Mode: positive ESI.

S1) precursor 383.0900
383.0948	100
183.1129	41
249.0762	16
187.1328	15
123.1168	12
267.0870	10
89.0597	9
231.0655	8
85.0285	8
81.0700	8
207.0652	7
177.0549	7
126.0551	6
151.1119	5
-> Fragments with one fitting formula: 123.1168 C9H15+, 89.0597 C4H9O2+, 85.0285 C4H5O2+, 81.0700 C6H9+. Often a marker: 89.0597 (polyethylene glycol unit); isomers are possible. Candidate ion formulas, none certain: C16H19N2O7S+, score 0.26. Retention 1.6 min.

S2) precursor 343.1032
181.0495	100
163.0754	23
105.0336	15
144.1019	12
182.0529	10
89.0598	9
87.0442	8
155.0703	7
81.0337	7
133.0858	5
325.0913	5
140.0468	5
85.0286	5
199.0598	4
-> [M+H-H2O]+ of C15H20O10; a weak lead is COc1cc(C(=O)OCC2OC(O)C(O)C(O)C2O)cc(OC)c1O or something close to it. Likely class: Tannins. Retention 1.6 min.
Chance of each structure: COc1cc(C(=O)OCC2OC(O)C(O)C(O)C2O)cc(OC)c1O as [M+H-H2O]+ 55%; Benzoic acid + 1O, 2MeO, O-Hex, COc1cc(C(=O)OC2OC(CO)C(O)C(O)C2O)cc(OC)c1O as [M+H-H2O]+ 9%; COc1cc2cc(OC)c1OC1OC(COC2=O)C(O)C(O)C1O as [M+H]+ 3%; none of these 33%
Peak formulas, by exact mass: m/z 81.0337 C5H5O+; m/z 85.0286 C4H5O2+; m/z 87.0442 C4H7O2+; m/z 89.0598 C4H9O2+; m/z 105.0336 C7H5O+; m/z 133.0858 C6H13O3+; m/z 155.0703 C8H11O3+; m/z 163.0754 C10H11O2+; m/z 181.0495 C9H9O4+; m/z 199.0598 C9H11O5+; m/z 325.0913 C15H17O8+ loss of H2O

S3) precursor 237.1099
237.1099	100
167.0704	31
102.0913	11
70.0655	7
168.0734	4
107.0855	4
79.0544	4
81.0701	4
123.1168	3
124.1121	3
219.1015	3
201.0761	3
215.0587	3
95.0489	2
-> Fragments with one fitting formula: 123.1168 C9H15+, 107.0855 C8H11+, 81.0701 C6H9+, 79.0544 C6H7+, 70.0655 C4H8N+. Often a marker: 70.0655 (proline immonium); isomers are possible. Retention 1.6 min.

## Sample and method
Organism: Homo sapiens
Mass spectrometer: Q Exactive
Method: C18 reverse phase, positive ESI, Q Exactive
Time: day 7
Extract: ethanol-water (9:1)
Material: arm skin swab
